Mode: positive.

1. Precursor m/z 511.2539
349.2010 100 C20H29O5+
331.1903 65 C20H27O4+
285.1850 37 C19H25O2+
313.1797 25 C20H25O3+
275.1642 16 C17H23O3+
267.1744 16 C19H23O+
239.1795 15 C18H23+
303.1958 12 C19H27O3+
295.1690 6
291.1591 5 C17H23O4+
Result: Likely formula C26H38O10 ([M+H]+, ion C26H39O10+). RT = 4.3 min

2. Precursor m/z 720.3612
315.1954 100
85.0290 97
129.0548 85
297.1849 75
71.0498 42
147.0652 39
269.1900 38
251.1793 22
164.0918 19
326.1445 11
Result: Ranked ion formulas (unconfirmed): C37H54NO13+, score 0.15. Fragments with one fitting formula: 129.0548 C6H9O3+, 85.0290 C4H5O2+, 71.0498 C4H7O+. RT = 3.6 min

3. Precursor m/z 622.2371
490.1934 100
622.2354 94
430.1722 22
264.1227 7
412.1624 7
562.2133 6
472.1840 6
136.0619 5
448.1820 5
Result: Ranked ion formulas (unconfirmed): C26H40NO16+, score 0.67. If C26H40NO16+: assigned ions: 562.2133 C24H36NO14+, 490.1934 C21H32NO12+, 472.1840 C21H30NO11+, 448.1820 C19H30NO11+, 430.1722 C19H28NO10+, 412.1624 C19H26NO9+, 264.1227 C14H18NO4+. Mass differences fit C5H8O4 to 490.1934. RT = 1.9 min

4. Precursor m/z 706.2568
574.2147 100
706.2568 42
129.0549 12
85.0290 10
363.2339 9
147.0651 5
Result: Ranked ion formulas (unconfirmed): C34H39F3N3O10+, score 0.88. Top candidate: [M+H]+ of C34H38F3N3O10. If C34H39F3N3O10+: main product ions: 147.0651 C6H11O4+, 129.0549 C6H9O3+, 85.0290 C4H5O2+. Mass differences fit C5H8O4 to 574.2147. RT = 3.6 min

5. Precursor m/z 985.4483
333.2059 100 C20H29O4+
315.1955 79 C20H27O3+
351.2166 73 C20H31O5+
287.2005 51 C19H27O2+
269.1899 32 C19H25O+
297.1850 25 C20H25O2+
85.0290 24 C4H5O2+
129.0547 20 C6H9O3+
305.2112 18 C19H29O3+
369.2276 18 C20H33O6+
Result: Likely formula C44H72O24 ([M+H]+, ion C44H73O24+). RT = 4.1 min

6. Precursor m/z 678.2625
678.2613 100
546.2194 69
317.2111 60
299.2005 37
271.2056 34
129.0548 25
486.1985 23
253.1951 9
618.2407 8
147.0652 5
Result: Ranked ion formulas (unconfirmed): C29H44NO17+, score 0.64. If C29H44NO17+: fragment formulas: 618.2407 C27H40NO15+, 546.2194 C24H36NO13+, 486.1985 C22H32NO11+, 317.2111 C20H29O3+, 299.2005 C20H27O2+, 271.2056 C19H27O+, 253.1951 C19H25+, 147.0652 C6H11O4+, 129.0548 C6H9O3+. Mass differences fit C2H4O2 to 618.2407, C5H8O4 to 546.2194. RT = 3.7 min

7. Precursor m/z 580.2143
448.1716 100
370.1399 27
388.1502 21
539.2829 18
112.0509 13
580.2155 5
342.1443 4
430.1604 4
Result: Ranked ion formulas (unconfirmed): C26H34N3O12+, score 0.15. Mass differences fit C5H8O4 to 448.1716. RT = 3.8 min

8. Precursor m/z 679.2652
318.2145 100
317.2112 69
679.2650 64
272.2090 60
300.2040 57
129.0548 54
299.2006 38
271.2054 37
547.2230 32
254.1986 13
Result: Ranked ion formulas (unconfirmed): C39H39N2O9+, score 0.09. Mass differences fit C5H8O4 to 547.2230. Fragments with one fitting formula: 129.0548 C6H9O3+. RT = 3.7 min

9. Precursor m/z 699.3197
699.3199 100 precursor
391.2087 64 C20H32NaO6+
331.1005 43 C12H20NaO9+
143.8896 5
109.0325 4
73.9515 4
213.9583 4
Result: Best ion formula, uncertain: C32H52NaO15+. RT = 3.3 min

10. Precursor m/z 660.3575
317.2112 100 C20H29O3+
352.2198 55 C27H28+•
259.1692 55 C17H23O2+
334.2094 45
271.2056 41 C19H27O+
299.2007 40 C20H27O2+
129.0548 39 C6H9O3+
351.2162 33 C20H31O5+
333.2056 30 C20H29O4+
316.1987 20
Result: Best ion formula, uncertain: C32H54NO13+. RT = 4.1 min

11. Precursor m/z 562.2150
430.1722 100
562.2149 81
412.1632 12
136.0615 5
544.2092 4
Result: Mass differences fit C5H8O4 to 430.1722. RT = 1.9 min

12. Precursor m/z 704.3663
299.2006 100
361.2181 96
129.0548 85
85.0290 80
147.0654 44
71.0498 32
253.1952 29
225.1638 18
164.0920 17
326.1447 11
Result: Ranked ion formulas (unconfirmed): C37H54NO12+, score 0.12. Fragments with one fitting formula: 129.0548 C6H9O3+, 85.0290 C4H5O2+, 71.0498 C4H7O+. RT = 4.2 min

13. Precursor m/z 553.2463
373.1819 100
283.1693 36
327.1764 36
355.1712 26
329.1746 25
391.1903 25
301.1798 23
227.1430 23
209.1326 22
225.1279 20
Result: Ranked ion formulas (unconfirmed): C28H41O9S+, score 0.18. Mass differences fit C6H12O6 to 373.1819. RT = 4.3 min

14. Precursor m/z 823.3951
333.2060 100 C20H29O4+
315.1954 81 C20H27O3+
351.2166 64 C20H31O5+
287.2004 56 C19H27O2+
269.1900 36 C19H25O+
297.1849 28 C20H25O2+
85.0290 22 C4H5O2+
129.0548 20 C6H9O3+
305.2114 18 C19H29O3+
369.2276 13 C20H33O6+
Result: Likely formula C38H62O19 ([M+H]+, ion C38H63O19+). RT = 4.2 min

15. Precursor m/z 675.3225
367.2115 100 C20H31O6+
331.1904 72 C20H27O4+
313.1798 60 C20H25O3+
349.2010 52 C20H29O5+
285.1849 22 C19H25O2+
303.1958 12 C19H27O3+
267.1742 11 C19H23O+
291.1587 9 C17H23O4+
295.1692 7 C20H23O2+
187.1119 6 C13H15O+
Result: Likely formula C32H50O15 ([M+H]+, ion C32H51O15+). RT = 3.8 min

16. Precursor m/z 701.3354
701.3352 100 precursor
331.0999 74 C12H20NaO9+
393.2246 18 C20H34NaO6+
Result: Best ion formula, uncertain: C32H54NaO15+. RT = 4.0 min.
Structure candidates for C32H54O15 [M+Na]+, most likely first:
CC(=CCO)CCC=C(C)CCC=C(C)COC1OC(CO)C(O)C(OC2OCC(O)C(O)C2O)C1OC1OC(C)C(O)C(O)C1O 7%
CC(=CCCC(C)=CCCC(C)=CCOC1OC(CO)C(O)C(OC2OCC(O)C(O)C2O)C1OC1OC(C)C(O)C(O)C1O)CO 5%
not listed 88%

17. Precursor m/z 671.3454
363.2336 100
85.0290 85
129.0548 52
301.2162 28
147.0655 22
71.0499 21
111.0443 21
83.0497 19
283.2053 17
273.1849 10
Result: Ranked ion formulas (unconfirmed): C41H48N2NaO5+, score 0.21; C37H51O11+, score 0.12; C30H55O16+, score 0.09. Fragments with one fitting formula: 129.0548 C6H9O3+, 111.0443 C6H7O2+, 85.0290 C4H5O2+, 83.0497 C5H7O+, 71.0499 C4H7O+. RT = 3.7 min

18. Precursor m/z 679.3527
317.2112 100 C20H29O3+
271.2056 96 C19H27O+
335.2217 61 C20H31O4+
259.1692 57 C17H23O2+
299.2005 41 C20H27O2+
129.0547 33 C6H9O3+
85.0290 31 C4H5O2+
253.1949 22 C19H25+
289.2162 19 C19H29O2+
261.1852 16 C17H25O2+
Result: Likely formula C32H54O15 ([M+H]+, ion C32H55O15+). RT = 4.0 min

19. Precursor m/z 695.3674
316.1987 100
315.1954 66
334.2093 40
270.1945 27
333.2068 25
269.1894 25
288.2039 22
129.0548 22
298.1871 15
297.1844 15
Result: Likely formula C32H52O15 ([M+NH4]+, ion C32H56NO15+). What was isolated is the M+1 isotope of that ion. RT = 3.5 min

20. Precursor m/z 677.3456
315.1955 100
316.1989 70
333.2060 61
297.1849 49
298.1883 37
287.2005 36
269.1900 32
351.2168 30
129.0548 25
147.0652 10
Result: Fragments with one fitting formula: 129.0548 C6H9O3+. RT = 4.1 min

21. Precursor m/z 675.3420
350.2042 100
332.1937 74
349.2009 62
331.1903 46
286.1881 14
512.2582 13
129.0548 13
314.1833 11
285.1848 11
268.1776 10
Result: Likely formula C32H48O14 ([M+NH4]+, ion C32H52NO14+). What was isolated is the M+1 isotope of that ion. RT = 4.3 min

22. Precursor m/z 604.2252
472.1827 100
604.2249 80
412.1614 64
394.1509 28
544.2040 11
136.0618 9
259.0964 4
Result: Ranked ion formulas (unconfirmed): C26H38NO15+, score 0.59. If C26H38NO15+: peaks explained: 544.2040 C24H34NO13+, 472.1827 C21H30NO11+, 412.1614 C19H26NO9+, 394.1509 C19H24NO8+, 259.0964 C15H15O4+. Mass differences fit C2H4O2 to 544.2040, C5H8O4 to 472.1827. RT = 3.8 min

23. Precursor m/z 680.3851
548.1992 100
337.2374 82 C20H33O4+
319.2262 79 C20H31O3+
129.0549 47 C6H9O3+
301.2162 46 C20H29O2+
85.0290 42 C4H5O2+
283.2066 30 C20H27O+
147.0654 18 C6H11O4+
71.0500 16 C4H7O+
289.2154 11 C19H29O2+
Result: Likely formula C32H54O14 ([M+NH4]+, ion C32H58NO14+). RT = 1.9 min

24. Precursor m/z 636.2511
636.2512 100 precursor
504.2090 75 C22H34NO12+
472.1831 25 C21H30NO11+
277.1073 17 C15H17O5+
337.1281 13 C17H21O7+
259.0965 9 C15H15O4+
604.2236 6 C26H38NO15+ loss of CH4O
249.1122 5 C14H17O4+
412.1612 5 C19H26NO9+
231.1017 4 C14H15O3+
Result: Best ion formula, uncertain: C27H42NO16+. A better scan would help confirm this. RT = 3.8 min

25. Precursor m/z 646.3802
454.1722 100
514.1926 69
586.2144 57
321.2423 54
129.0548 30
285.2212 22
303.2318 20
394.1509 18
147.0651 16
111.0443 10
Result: Best ion formula, uncertain: C32H56NO12+. RT = 4.0 min

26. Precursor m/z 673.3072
347.1853 100 C20H27O5+
365.1959 79 C20H29O6+
329.1746 62 C20H25O4+
283.1694 48 C19H23O2+
527.2490 45 C26H39O11+
301.1798 44 C19H25O3+
311.1640 14 C20H23O3+
273.1485 13 C17H21O3+
271.1326 10 C17H19O3+
319.1899 9 C19H27O4+
Result: Likely formula C32H48O15 ([M+H]+, ion C32H49O15+). RT = 4.2 min

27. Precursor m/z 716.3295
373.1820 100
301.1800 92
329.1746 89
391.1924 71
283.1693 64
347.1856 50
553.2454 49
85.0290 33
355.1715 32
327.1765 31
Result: Fragments with one fitting formula: 85.0290 C4H5O2+. RT = 4.3 min

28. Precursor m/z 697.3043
389.1934 100 C20H30NaO6+
697.3035 49 precursor
331.0999 20 C12H20NaO9+
Result: Best ion formula, uncertain: C32H50NaO15+. RT = 3.7 min

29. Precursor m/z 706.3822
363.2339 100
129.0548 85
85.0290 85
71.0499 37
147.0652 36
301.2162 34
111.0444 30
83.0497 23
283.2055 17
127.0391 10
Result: Ranked ion formulas (unconfirmed): C30H60NO17+, score 0.13; C37H56NO12+, score 0.13. Fragments with one fitting formula: 129.0548 C6H9O3+, 127.0391 C6H7O3+, 111.0444 C6H7O2+, 85.0290 C4H5O2+, 83.0497 C5H7O+, 71.0499 C4H7O+. RT = 3.7 min

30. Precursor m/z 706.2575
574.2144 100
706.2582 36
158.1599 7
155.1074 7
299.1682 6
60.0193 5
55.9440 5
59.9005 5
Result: Mass differences fit C5H8O4 to 574.2144. Fragments with one fitting formula: 155.1074 C9H15O2+. RT = 2.0 min

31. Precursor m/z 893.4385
249.1485 100 C15H21O3+
267.1591 94 C15H23O4+
231.1380 52 C15H19O2+
185.1319 10 C14H17+
213.1262 5
267.1881 5
Result: Best ion formula, uncertain: C42H69O20+. RT = 3.4 min

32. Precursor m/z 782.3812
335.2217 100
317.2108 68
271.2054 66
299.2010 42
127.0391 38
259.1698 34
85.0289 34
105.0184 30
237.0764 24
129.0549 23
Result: Fragments with one fitting formula: 129.0549 C6H9O3+, 127.0391 C6H7O3+, 105.0184 C3H5O4+, 85.0289 C4H5O2+. RT = 4.2 min

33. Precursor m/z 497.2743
315.1955 100 C20H27O3+
269.1899 78 C19H25O+
287.2006 67 C19H27O2+
297.1848 51
85.0290 50 C4H5O2+
333.2060 43 C20H29O4+
251.1792 29 C19H23+
343.1901 26
129.0548 24 C6H9O3+
71.0498 20 C4H7O+
Result: Likely formula C26H40O9 ([M+H]+, ion C26H41O9+). RT = 4.1 min

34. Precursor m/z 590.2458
458.2035 100 C21H32NO10+
590.2458 71 precursor
136.0619 21
426.1776 11 C20H28NO9+
Result: Best ion formula, uncertain: C26H40NO14+. A better scan would help confirm this. RT = 3.7 min

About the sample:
Species: Stokesia
Instrument: Orbitrap Fusion
Setting: botanical garden, adult live plants
Material: leaf
Study: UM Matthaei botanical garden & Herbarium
Keywords: Plant peptides
